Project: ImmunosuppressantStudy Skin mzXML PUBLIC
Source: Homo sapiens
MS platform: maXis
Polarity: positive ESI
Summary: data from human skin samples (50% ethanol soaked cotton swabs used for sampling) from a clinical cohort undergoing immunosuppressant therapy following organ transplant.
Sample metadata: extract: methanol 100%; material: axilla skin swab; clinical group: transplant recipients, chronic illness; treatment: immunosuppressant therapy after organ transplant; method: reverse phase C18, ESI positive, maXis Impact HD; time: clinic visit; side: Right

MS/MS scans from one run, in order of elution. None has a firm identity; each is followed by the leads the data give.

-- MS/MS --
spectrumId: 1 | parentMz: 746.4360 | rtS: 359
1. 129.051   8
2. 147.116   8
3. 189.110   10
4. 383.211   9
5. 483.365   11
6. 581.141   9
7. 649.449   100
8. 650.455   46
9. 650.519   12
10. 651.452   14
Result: By mass alone: 147.116 C11H15+.

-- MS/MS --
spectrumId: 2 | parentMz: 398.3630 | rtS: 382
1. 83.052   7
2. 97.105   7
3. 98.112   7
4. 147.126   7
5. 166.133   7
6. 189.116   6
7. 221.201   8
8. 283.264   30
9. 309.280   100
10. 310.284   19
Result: Tentative composition C24H48NO3+.
Peak assignments: 283.264 C18H35O2+ (C6H13NO lost); 309.280 C20H37O2+ (C4H11NO lost)

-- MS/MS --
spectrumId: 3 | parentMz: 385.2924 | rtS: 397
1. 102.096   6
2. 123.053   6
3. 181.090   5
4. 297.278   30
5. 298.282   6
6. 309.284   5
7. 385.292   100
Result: Likely 3,6,9,12-Tetraoxatetracosan-1-ol, CCCCCCCCCCCCOCCOCCOCCOCCO or a close isomer (C20H42O5, [M+Na]+). Class: Organooxygen compounds. This ion alone may not settle the call.
Peak assignments: 297.278 C19H37O2+ (CH5NaO3 lost); 385.292 C20H42NaO5+ precursor

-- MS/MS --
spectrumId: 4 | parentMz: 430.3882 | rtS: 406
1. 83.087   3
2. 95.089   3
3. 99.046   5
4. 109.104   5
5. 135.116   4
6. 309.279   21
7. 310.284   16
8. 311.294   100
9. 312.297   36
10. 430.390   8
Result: Tentatively bis(2-hydroxyethyl)-methyl-(2-octadecanoyloxyethyl)azanium, CCCCCCCCCCCCCCCCCC(=O)OCC[N+](C)(CCO)CCO or a related isomer (C25H52NO4, [M]+). This scan alone may not settle the call.
Peak assignments: 311.294 C20H39O2+ (C5H13NO2 lost); 430.390 C25H52NO4+ precursor
Ranked candidates: bis(2-hydroxyethyl)-methyl-(2-octadecanoyloxyethyl)azanium, CCCCCCCCCCCCCCCCCC(=O)OCC[N+](C)(CCO)CCO as [M]+ (53%); 2-(2-prop-2-enoxyethoxy)ethyl octadecanoate, C=CCOCCOCCOC(=O)CCCCCCCCCCCCCCCCC as [M+NH4]+ (3%); 2-[2-[2-(methylamino)ethoxy]ethoxy]ethyl octadecanoate, CCCCCCCCCCCCCCCCCC(=O)OCCOCCOCCNC as [M+H]+ (3%); none of these (41%)

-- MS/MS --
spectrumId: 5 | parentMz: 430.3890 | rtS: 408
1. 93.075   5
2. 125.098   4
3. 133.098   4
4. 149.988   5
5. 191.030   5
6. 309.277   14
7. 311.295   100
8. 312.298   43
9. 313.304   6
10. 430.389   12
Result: Tentative composition C25H52NO4+. This scan alone may not settle the call.
Peak assignments: 311.295 C20H39O2+ (C5H13NO2 lost); 430.389 C25H52NO4+ precursor

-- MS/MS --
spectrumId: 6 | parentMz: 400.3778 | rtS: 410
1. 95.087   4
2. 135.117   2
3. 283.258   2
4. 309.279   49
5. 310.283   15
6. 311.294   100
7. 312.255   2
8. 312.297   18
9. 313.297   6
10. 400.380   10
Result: Tentative composition C24H50NO3+. This scan alone may not settle the call.
Peak assignments: 311.294 C20H39O2+ (C4H11NO lost); 400.380 C24H50NO3+ precursor

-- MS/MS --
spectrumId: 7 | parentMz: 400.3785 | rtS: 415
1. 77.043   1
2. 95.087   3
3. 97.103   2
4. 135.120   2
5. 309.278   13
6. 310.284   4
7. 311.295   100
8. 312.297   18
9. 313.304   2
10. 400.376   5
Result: Tentative composition C24H50NO3+. This scan alone may not settle the call.
Peak assignments: 311.295 C20H39O2+ (C4H11NO lost); 400.376 C24H50NO3+ precursor

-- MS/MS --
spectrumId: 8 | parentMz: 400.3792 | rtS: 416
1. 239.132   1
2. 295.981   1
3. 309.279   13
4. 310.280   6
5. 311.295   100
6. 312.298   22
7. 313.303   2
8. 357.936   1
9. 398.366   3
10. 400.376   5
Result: Tentative composition C24H50NO3+. This scan alone may not settle the call.
Peak assignments: 311.295 C20H39O2+ (C4H11NO lost); 400.376 C24H50NO3+ precursor
Ranked candidates for C24H50NO3 [M]+: 2-hydroxyethyl-dimethyl-(2-octadecanoyloxyethyl)azanium, CCCCCCCCCCCCCCCCCC(=O)OCC[N+](C)(C)CCO (33%); none of these (67%)

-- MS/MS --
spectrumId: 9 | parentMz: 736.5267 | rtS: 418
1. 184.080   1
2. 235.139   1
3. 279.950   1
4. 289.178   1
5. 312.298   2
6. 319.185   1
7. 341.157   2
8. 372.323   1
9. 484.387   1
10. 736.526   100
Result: Tentative composition C42H75NO7P+. This scan alone may not settle the call.

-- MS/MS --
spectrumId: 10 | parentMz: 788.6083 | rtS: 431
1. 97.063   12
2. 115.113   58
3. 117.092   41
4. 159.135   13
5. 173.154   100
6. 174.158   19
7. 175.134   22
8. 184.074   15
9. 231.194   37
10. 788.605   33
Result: Tentative composition C40H86NO13+.
Peak assignments: 117.092 C6H13O2+; 175.134 C9H19O3+; 184.074 C9H12O4+•; 231.194 C13H27O3+; 788.605 C40H86NO13+ precursor

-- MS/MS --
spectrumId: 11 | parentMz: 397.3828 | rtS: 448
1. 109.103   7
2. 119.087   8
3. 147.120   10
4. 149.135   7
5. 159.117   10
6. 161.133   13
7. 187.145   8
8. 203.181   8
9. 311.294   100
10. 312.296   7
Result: Tentative composition C29H49+. This scan alone may not settle the call. Some main peaks are unassigned, so the spectrum may be mixed.

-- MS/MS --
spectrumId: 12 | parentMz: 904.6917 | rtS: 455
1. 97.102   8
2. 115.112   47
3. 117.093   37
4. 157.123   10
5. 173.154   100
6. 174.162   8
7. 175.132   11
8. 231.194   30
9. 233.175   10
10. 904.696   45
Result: Tentative composition C46H98NO15+.
Peak assignments: 115.112 C7H15O+; 157.123 C9H17O2+; 175.132 C9H19O3+; 233.175 C12H25O4+; 904.696 C46H98NO15+ precursor
Ranked candidates for C46H94O15 [M+NH4]+: CCCCOCC(C)OCC(C)OCC(C)OCC(C)OCC(C)OCC(C)OCC(C)OCC(C)OCC(C)OCC(C)OCC(C)OCC(C)OCC(C)OCC(C)O (43%); CCCCOC(C)COC(C)COC(C)COC(C)COC(C)COC(C)COC(C)COC(C)COC(C)COC(C)COC(C)COC(C)COC(C)COC(C)CO (9%); none of these (48%)

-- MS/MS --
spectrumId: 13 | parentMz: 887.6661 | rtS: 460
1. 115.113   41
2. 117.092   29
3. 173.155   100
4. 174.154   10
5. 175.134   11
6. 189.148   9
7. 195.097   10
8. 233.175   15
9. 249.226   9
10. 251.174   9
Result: Tentative composition C46H95O15+. This scan alone may not settle the call.

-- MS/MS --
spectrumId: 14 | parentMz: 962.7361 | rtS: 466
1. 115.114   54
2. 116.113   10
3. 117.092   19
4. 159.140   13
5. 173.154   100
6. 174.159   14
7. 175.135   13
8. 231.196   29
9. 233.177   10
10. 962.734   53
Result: Tentative composition C49H104NO16+.
Peak assignments: 117.092 C6H13O2+; 175.135 C12H17N+•; 231.196 C13H27O3+; 962.734 C49H104NO16+ precursor
Ranked candidates for C49H100O16 [M+NH4]+: CCCCOCC(C)OCC(C)OCC(C)OCC(C)OCC(C)OCC(C)OCC(C)OCC(C)OCC(C)OCC(C)OCC(C)OCC(C)OCC(C)OCC(C)OCC(C)O (in silico) (13%); none of these (87%)

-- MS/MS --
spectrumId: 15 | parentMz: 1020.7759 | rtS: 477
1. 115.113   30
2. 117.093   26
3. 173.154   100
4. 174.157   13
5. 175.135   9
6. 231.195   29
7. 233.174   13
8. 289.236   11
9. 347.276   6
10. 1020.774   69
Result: Tentative composition C52H110NO17+.
Peak assignments: 231.195 C13H27O3+; 233.174 C12H25O4+; 347.276 C26H35+; 1020.774 C52H110NO17+ precursor
Ranked candidates for C52H106O17 [M+NH4]+: CCCCOCC(C)OCC(C)OCC(C)OCC(C)OCC(C)OCC(C)OCC(C)OCC(C)OCC(C)OCC(C)OCC(C)OCC(C)OCC(C)OCC(C)OCC(C)OCC(C)O (48%); none of these (52%)

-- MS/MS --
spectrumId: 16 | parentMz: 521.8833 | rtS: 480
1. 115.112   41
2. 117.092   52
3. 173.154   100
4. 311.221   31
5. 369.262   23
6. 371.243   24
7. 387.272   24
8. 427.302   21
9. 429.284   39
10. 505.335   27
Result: By mass alone: 117.092 C6H13O2+, 115.112 C7H15O+.

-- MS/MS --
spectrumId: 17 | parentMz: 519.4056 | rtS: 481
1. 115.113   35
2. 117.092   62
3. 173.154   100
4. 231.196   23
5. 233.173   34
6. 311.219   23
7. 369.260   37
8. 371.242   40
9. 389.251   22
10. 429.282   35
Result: Tentative composition C32H55O5+. This scan alone may not settle the call. Some main peaks are unassigned, so the spectrum may be mixed.

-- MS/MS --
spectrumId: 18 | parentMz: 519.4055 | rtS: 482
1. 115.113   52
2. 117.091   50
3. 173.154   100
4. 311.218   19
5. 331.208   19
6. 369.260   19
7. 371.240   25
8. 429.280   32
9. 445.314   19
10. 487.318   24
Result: Tentative composition C32H55O5+. This scan alone may not settle the call.

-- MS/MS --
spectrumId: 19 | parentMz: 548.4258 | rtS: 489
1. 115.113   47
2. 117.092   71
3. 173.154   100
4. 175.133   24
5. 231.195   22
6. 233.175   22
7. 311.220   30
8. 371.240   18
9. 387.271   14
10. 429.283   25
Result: By mass alone: 115.113 C7H15O+.

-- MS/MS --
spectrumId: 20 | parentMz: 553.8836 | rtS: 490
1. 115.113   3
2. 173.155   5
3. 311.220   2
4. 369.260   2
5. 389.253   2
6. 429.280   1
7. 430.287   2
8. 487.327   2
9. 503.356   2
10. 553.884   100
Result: By mass alone: 115.113 C7H15O+.

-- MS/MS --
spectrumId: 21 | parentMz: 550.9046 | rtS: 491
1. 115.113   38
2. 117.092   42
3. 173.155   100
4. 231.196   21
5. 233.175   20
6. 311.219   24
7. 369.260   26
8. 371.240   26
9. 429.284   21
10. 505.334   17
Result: By mass alone: 115.113 C7H15O+.

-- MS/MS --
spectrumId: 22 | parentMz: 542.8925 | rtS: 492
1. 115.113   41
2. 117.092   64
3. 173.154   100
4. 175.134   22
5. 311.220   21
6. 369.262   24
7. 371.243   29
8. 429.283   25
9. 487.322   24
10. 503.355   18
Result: No annotation.

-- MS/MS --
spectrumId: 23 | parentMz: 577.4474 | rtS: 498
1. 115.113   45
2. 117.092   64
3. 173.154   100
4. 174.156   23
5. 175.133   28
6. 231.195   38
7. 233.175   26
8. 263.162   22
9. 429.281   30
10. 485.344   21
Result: Tentative composition C35H61O6+. This scan alone may not settle the call.
Peak assignments: 115.113 C7H15O+; 117.092 C6H13O2+; 175.133 C9H19O3+; 231.195 C13H27O3+; 233.175 C12H25O4+

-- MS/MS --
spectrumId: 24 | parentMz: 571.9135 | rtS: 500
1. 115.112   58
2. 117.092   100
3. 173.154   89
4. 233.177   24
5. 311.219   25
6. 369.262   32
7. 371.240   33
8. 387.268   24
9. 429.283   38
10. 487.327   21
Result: By mass alone: 117.092 C6H13O2+, 115.112 C7H15O+.

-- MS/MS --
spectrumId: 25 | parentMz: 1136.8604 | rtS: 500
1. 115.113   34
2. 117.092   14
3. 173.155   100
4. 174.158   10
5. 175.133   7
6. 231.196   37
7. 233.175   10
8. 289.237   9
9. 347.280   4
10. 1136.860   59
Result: By mass alone: 115.113 C7H15O+.

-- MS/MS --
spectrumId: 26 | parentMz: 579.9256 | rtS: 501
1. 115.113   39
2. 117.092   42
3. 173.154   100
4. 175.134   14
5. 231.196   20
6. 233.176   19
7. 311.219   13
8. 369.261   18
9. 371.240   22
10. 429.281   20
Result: By mass alone: 117.092 C6H13O2+, 115.113 C7H15O+.

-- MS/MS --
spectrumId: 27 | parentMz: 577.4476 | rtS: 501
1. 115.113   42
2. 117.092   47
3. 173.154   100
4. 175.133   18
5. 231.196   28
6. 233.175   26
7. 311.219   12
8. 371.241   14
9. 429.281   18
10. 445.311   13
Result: Tentative composition C35H61O6+. This scan alone may not settle the call.
Peak assignments: 175.133 C9H19O3+; 231.196 C13H27O3+; 233.175 C12H25O4+; 371.241 C20H35O6+

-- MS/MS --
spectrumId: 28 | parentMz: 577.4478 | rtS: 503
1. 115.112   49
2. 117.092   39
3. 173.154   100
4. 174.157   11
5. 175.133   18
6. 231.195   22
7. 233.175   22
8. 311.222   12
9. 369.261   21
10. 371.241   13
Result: Tentative composition C35H61O6+. This scan alone may not settle the call.
Peak assignments: 115.112 C7H15O+; 175.133 C9H19O3+; 231.195 C13H27O3+; 233.175 C12H25O4+; 311.222 C18H31O4+; 371.241 C20H35O6+

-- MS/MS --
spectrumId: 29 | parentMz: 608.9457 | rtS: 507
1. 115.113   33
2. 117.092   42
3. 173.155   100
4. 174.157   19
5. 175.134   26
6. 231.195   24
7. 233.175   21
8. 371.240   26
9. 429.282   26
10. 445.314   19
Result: By mass alone: 117.092 C6H13O2+.

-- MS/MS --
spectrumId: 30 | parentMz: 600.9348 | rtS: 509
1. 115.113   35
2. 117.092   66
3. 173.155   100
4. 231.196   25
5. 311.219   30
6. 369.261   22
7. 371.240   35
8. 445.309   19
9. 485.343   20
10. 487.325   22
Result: By mass alone: 117.092 C6H13O2+.

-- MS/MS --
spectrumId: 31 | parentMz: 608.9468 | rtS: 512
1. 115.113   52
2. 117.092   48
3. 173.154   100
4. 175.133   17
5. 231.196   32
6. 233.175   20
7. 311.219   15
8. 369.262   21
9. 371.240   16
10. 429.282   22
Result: By mass alone: 115.113 C7H15O+.

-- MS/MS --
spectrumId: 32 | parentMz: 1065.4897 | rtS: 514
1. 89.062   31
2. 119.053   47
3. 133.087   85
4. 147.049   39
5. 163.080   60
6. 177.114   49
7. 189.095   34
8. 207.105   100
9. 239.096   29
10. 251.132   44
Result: By mass alone: 133.087 C6H13O3+.

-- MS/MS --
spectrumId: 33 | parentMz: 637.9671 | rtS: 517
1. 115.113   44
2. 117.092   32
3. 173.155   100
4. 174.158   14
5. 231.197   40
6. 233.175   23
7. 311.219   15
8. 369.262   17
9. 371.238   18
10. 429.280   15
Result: By mass alone: 117.092 C6H13O2+.

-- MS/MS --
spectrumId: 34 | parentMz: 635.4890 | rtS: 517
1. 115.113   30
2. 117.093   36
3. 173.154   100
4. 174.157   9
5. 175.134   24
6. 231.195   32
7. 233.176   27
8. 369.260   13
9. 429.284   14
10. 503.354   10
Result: Tentative composition C38H67O7+. This scan alone may not settle the call.
Peak assignments: 175.134 C9H19O3+; 231.195 C13H27O3+; 233.176 C12H25O4+; 429.284 C23H41O7+
